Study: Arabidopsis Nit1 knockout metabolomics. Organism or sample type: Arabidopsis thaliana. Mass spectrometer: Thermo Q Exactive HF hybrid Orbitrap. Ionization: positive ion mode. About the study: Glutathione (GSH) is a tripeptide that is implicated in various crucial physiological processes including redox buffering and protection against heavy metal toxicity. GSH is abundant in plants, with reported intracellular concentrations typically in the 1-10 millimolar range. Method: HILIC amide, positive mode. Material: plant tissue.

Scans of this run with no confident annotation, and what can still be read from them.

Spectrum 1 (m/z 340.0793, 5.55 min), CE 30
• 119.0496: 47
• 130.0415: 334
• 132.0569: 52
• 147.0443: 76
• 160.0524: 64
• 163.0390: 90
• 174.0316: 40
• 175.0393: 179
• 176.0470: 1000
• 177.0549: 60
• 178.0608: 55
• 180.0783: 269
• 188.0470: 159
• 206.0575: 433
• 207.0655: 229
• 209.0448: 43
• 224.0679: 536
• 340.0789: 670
Best ion formula, uncertain: C13H19KNO7+. Another ion of the same compound would help confirm this. Estimated probability 0.52.
Annotated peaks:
- 340.0789 = precursor
- 224.0679 = C9H15KNO3+ (C4H4O4 lost)
- 209.0448 = C10H9O5+ (C3H10KNO2 lost)
- 207.0655 = C11H11O4+ (C2H8KNO3 lost)
- 206.0575 = C9H13KNO2+ (C4H6O5 lost)
- 188.0470 = C9H11KNO+ (C4H8O6 lost)
- 180.0783 = C8H15KNO+ (C5H4O6 lost)
- 177.0549 = C10H9O3+ (C3H10KNO4 lost)
- 176.0470 = C8H11KNO+ (C5H8O6 lost)
- 175.0393 = C10H7O3+ (C3H12KNO4 lost)
- 174.0316 = C8H9KNO+ (C5H10O6 lost)
- 163.0390 = C9H7O3+ (C4H12KNO4 lost)
- 160.0524 = C8H11KN+ (C5H8O7 lost)
- 147.0443 = C9H7O2+ (C4H12KNO5 lost)
- 130.0415 = C9H6O+•
- 119.0496 = C8H7O+

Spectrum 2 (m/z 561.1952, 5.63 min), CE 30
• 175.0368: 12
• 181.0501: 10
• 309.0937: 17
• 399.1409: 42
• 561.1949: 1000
Best ion formula, uncertain: C26H34NaO12+. Estimated probability 0.89.
Annotated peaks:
- 561.1949 = precursor
- 399.1409 = C20H24NaO7+ (C6H10O5 lost)
- 181.0501 = C9H9O4+
- 175.0368 = C8H8NaO3+

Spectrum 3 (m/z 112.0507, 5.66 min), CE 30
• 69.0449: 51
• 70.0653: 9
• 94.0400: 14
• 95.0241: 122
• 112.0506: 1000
Likely Cytosine, N=c1ccnc(O)[nH]1 (C4H5N3O, [M+H]+). Likely class: Diazines. Estimated probability 0.89.
Annotated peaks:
- 112.0506 = precursor
- 95.0241 = C4H3N2O+ (NH3 lost)
- 94.0400 = C4H4N3+ (H2O lost)
- 69.0449 = C3H5N2+ (HNCO lost)
Chance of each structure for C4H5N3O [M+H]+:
- Cytosine, N=c1ccnc(O)[nH]1, p=0.89
- none of these, p=0.11

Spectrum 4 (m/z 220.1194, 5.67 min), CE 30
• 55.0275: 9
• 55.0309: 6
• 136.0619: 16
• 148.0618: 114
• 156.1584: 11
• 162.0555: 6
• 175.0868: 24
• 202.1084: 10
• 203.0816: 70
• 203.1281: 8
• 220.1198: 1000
Likely Zeatin, CC(=CCNc1nc[nH]c2ncnc1-2)CO (C10H13N5O, [M+H]+). Likely class: Imidazopyrimidines. Estimated probability 0.82.
Annotated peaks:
- 220.1198 = precursor
- 202.1084 = C10H12N5+ (H2O lost)
- 148.0618 = C6H6N5+ (piece *CNc1nc[nH]c2ncnc1-2)
- 136.0619 = C5H6N5+ protonated adenine
Chance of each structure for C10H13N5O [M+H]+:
- Zeatin, CC(=CCNc1nc[nH]c2ncnc1-2)CO, p=0.82
- 3-ethyl-1-(7H-purin-6-yl)azetidin-3-ol, CCC1(O)CN(c2ncnc3nc[nH]c23)C1, p=0.05
- none of these, p=0.13

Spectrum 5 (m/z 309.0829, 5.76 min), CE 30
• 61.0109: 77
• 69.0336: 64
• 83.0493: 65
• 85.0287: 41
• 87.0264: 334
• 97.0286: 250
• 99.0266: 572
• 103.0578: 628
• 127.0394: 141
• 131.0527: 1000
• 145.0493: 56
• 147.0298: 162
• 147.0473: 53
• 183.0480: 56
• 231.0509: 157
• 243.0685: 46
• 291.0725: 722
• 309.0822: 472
Neutral losses: H2O to 291.0725, C6H10O5 to 147.0298. Low-mass fragments fit 127.0394 C6H7O3+, 97.0286 C5H5O2+, 83.0493 C5H7O+, 69.0336 C4H5O+. Formula candidates: C12H21O5S2+ (score 0.46, explains 98%); C15H18ClN2OS+ (score 0.10, explains 67%).

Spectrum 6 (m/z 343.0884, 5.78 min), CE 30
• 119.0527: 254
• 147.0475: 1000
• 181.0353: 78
Formula candidates: C12H23O7S2+ (score 0.60, explains 100%). The first would be C12H22O7S2 as [M+H]+. Assuming C12H23O7S2+: assigned ions: 147.0475 C6H11O2S+, 119.0527 C5H11OS+.

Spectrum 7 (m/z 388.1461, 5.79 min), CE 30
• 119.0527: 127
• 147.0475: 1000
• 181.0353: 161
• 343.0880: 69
Formula candidates: C14H30NO7S2+ (score 0.48, explains 100%).

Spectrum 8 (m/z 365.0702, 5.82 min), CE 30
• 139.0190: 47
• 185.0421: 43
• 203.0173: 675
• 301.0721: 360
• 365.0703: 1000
Neutral losses: C6H10O5 to 203.0173. Formula candidates: C12H22NaO7S2+ (score 0.24, explains 96%).
